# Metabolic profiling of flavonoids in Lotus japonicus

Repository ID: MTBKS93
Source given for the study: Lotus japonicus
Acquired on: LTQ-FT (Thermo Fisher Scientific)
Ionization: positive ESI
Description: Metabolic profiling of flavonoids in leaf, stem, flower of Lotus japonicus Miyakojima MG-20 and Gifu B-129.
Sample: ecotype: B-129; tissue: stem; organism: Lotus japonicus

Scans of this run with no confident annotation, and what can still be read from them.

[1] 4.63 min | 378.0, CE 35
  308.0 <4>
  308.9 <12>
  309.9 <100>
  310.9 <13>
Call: Best ion formula, uncertain: C15H17Cl3N3O2+. The selected precursor is its M+2 isotope peak.

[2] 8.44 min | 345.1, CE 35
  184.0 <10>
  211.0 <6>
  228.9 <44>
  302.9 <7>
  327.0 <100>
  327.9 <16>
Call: Best ion formula, uncertain: C12H18NaO10+. This spectrum alone may not be enough to confirm it.

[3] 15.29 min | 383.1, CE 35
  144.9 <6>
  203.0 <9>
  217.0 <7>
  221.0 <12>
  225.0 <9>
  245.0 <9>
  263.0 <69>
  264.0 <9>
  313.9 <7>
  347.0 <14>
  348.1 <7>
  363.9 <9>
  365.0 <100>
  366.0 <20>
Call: Best ion formula, uncertain: C17H23N2O8+. This spectrum alone may not be enough to confirm it.

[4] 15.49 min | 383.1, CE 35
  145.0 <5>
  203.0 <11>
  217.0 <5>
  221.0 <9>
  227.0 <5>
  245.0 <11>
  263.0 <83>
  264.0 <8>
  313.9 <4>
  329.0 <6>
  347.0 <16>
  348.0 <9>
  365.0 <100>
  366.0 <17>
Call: Best ion formula, uncertain: C17H23N2O8+. This spectrum alone may not be enough to confirm it.

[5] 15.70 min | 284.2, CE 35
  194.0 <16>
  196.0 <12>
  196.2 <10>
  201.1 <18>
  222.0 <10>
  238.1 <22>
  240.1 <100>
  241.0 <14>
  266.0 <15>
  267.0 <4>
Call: Best ion formula, uncertain: C13H22N3O4+. This spectrum alone may not be enough to confirm it.

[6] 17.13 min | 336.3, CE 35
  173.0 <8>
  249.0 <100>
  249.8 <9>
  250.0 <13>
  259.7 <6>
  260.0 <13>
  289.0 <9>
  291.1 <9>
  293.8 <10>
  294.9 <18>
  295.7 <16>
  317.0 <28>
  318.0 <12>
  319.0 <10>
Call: Best ion formula, uncertain: C18H42NO4+. This spectrum alone may not be enough to confirm it.

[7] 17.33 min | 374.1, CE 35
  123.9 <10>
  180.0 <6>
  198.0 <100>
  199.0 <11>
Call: Best ion formula, uncertain: C15H20NO10+. This spectrum alone may not be enough to confirm it.

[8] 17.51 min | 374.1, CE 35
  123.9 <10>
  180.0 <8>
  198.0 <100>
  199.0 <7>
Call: Best ion formula, uncertain: C15H20NO10+. This spectrum alone may not be enough to confirm it.

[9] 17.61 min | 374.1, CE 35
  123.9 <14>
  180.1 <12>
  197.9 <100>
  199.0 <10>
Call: Best ion formula, uncertain: C15H20NO10+. This spectrum alone may not be enough to confirm it.

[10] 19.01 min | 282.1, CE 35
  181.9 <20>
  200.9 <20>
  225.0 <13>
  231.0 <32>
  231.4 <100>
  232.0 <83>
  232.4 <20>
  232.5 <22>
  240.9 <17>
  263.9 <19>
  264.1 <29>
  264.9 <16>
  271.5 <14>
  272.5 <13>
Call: Ion formula C11H17NNaO6+; adduct and structure open. Another ion of the same compound would help confirm this.

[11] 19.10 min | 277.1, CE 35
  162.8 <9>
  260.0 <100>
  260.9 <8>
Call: Ion formula C11H21N2O6+; adduct and structure open. A better scan would help confirm this.

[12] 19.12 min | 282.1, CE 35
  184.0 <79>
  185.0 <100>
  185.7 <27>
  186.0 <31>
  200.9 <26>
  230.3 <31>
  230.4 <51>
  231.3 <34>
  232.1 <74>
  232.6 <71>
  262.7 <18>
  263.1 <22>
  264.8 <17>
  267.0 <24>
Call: Ion formula C11H17NNaO6+; adduct and structure open. Another ion of the same compound would help confirm this.

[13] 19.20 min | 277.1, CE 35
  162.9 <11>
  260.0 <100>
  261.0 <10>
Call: Ion formula C11H21N2O6+; adduct and structure open. A better scan would help confirm this.

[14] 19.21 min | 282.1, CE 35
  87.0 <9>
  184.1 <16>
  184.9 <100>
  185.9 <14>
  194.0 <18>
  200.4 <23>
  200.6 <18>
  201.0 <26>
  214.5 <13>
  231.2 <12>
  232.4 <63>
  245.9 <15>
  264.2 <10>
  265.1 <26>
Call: Ion formula C11H17NNaO6+; adduct and structure open. Another ion of the same compound would help confirm this.

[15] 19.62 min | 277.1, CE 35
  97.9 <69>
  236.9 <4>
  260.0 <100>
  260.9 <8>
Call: Ion formula C11H21N2O6+; adduct and structure open. A better scan would help confirm this.

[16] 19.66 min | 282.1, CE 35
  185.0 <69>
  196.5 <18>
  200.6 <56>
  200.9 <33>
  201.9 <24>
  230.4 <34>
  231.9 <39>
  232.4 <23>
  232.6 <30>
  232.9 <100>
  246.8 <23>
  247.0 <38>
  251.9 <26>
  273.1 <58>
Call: Ion formula C11H17NNaO6+; adduct and structure open. Another ion of the same compound would help confirm this.

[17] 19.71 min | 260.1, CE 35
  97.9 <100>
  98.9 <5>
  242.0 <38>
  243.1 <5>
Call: Ion formula C11H18NO6+; adduct and structure open. Another ion of the same compound would help confirm this.

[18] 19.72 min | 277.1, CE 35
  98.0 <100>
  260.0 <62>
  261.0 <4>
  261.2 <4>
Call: Ion formula C11H21N2O6+; adduct and structure open. A better scan would help confirm this.

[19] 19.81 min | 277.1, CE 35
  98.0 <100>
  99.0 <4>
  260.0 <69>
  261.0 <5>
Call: Ion formula C11H21N2O6+; adduct and structure open. A better scan would help confirm this.

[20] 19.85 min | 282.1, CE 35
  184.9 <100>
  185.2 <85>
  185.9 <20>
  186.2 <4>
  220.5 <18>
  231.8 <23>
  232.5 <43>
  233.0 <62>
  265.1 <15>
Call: Ion formula C11H17NNaO6+; adduct and structure open. Another ion of the same compound would help confirm this.

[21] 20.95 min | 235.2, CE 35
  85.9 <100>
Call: Best ion formula, uncertain: C14H23N2O+. This spectrum alone may not be enough to confirm it.

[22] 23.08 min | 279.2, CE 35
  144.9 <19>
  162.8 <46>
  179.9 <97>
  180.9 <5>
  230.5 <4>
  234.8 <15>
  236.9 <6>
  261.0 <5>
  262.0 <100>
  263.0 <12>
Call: Best ion formula, uncertain: C11H23N2O6+. This spectrum alone may not be enough to confirm it.

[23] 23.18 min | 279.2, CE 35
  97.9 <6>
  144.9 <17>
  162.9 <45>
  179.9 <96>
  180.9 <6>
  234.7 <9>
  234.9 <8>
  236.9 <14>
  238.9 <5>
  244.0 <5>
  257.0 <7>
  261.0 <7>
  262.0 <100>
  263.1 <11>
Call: Best ion formula, uncertain: C11H23N2O6+. This spectrum alone may not be enough to confirm it.

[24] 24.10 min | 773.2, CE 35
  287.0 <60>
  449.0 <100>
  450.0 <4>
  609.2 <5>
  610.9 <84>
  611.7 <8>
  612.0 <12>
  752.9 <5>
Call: Ion formula C33H41O21+; adduct and structure open. A better scan would help confirm this.

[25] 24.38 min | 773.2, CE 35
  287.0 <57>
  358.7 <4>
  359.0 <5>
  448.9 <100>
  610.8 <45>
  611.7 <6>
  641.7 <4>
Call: Ion formula C33H41O21+; adduct and structure open. A better scan would help confirm this.

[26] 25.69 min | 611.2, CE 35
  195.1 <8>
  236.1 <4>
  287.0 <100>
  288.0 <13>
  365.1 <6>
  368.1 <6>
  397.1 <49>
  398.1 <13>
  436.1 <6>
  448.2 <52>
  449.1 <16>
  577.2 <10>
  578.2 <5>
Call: Best ion formula, uncertain: C27H31O16+. This spectrum alone may not be enough to confirm it.

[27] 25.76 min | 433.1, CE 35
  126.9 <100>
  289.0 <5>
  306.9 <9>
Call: Best ion formula, uncertain: C18H25O12+. This spectrum alone may not be enough to confirm it.

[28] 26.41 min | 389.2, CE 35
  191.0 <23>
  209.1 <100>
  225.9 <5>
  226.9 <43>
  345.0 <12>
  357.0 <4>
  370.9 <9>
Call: Best ion formula, uncertain: C19H33O8+. This spectrum alone may not be enough to confirm it.

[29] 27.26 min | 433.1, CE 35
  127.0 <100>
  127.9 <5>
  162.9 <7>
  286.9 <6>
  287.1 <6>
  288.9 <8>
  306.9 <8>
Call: Best ion formula, uncertain: C18H25O12+. This spectrum alone may not be enough to confirm it.
